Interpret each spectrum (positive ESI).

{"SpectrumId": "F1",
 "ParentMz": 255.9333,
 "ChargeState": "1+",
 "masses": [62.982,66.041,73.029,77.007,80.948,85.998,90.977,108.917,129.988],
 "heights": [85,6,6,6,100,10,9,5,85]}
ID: Likely inorganic or metal-containing ion. (p = 0.80). It comes off at 790 s.

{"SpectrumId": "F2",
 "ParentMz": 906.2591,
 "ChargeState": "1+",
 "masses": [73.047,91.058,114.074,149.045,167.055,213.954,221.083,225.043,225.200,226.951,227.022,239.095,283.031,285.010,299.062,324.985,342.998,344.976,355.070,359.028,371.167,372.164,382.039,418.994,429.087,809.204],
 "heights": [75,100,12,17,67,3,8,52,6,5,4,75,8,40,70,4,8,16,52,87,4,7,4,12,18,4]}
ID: Likely siloxane background ion. (p = 0.95). It comes off at 791 s.

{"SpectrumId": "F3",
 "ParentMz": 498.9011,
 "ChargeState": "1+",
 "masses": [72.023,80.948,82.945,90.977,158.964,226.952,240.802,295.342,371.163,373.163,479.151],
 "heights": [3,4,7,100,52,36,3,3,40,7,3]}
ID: Reads as salt cluster ion (C7H3O10F6Na6+). (p = 0.96). It comes off at 791 s.

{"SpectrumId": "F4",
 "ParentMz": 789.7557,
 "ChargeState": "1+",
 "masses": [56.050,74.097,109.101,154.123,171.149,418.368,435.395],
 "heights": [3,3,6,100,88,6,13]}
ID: By mass alone: 171.149 C9H19N2O+, 154.123 C9H16NO+, 109.101 C8H13+. It comes off at 792 s.

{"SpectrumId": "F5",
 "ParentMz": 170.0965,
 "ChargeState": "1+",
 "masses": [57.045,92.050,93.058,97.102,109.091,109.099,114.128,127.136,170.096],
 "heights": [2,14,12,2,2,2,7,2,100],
 "annotation": ["","C6H6N+ (loss of C6H6)","C6H7N+•","","","","","","C12H12N+ (precursor)"]}
ID: The ion is C12H12N+. A better scan would help confirm this. (p = 0.98). It comes off at 794 s.

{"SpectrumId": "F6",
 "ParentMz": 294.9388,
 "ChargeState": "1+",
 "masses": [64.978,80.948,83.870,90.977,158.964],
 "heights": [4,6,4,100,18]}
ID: Likely inorganic or metal-containing ion. (p = 0.80). It comes off at 795 s.

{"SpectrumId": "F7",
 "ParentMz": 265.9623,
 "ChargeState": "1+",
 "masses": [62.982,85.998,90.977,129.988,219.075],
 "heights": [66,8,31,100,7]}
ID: Likely inorganic or metal-containing ion. (p = 0.80). It comes off at 795 s.

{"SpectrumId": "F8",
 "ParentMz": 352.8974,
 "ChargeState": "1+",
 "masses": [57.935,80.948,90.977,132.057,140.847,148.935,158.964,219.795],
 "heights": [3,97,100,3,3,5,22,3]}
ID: Likely inorganic or metal-containing ion. (p = 0.80). It comes off at 796 s.

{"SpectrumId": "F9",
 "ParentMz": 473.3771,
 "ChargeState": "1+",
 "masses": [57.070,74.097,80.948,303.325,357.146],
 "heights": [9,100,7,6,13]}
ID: By mass alone: 74.097 C4H12N+, 57.070 C4H9+. Tentative formulas, best first: C26H53N2O3S+ (48% of fragment height). It comes off at 796 s.

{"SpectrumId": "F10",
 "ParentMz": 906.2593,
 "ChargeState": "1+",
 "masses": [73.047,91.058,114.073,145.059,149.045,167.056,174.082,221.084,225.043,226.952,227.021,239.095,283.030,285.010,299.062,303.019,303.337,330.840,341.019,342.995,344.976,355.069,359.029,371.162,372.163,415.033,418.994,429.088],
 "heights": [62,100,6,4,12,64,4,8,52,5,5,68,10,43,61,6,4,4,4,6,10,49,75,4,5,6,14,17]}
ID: Likely siloxane background ion. (p = 0.95). It comes off at 797 s.

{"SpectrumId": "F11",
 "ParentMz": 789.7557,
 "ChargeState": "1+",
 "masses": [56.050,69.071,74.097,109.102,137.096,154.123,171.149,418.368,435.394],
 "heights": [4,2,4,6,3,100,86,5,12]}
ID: By mass alone: 171.149 C9H19N2O+, 154.123 C9H16NO+, 109.102 C8H13+. It comes off at 797 s.

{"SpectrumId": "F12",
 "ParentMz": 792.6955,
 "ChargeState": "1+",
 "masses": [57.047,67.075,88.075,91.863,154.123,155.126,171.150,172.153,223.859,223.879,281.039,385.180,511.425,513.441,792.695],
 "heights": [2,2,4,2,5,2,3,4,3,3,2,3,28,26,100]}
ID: By mass alone: 171.150 C9H19N2O+, 154.123 C9H16NO+. It comes off at 798 s.

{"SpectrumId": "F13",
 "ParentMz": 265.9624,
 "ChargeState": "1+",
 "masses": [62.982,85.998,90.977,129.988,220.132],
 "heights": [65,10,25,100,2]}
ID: Likely inorganic or metal-containing ion. (p = 0.80). It comes off at 801 s.

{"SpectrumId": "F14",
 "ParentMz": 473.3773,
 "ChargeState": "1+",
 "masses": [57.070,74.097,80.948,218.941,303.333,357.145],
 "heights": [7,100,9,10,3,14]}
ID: By mass alone: 74.097 C4H12N+. Tentative formulas, best first: C26H53N2O3S+ (37% of fragment height). It comes off at 802 s.

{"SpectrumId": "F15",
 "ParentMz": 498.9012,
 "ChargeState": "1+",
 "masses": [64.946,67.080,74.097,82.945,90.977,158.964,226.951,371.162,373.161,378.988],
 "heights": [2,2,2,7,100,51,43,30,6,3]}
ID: Reads as salt cluster ion (C7H3O10F6Na6+). (p = 0.96). It comes off at 803 s.

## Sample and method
Source given for the study: environmental samples
Mass spectrometer: Q Exactive
Method: LC-MS/MS positive mode, Q Exactive
Setting: shipboard incubation experiment
Material: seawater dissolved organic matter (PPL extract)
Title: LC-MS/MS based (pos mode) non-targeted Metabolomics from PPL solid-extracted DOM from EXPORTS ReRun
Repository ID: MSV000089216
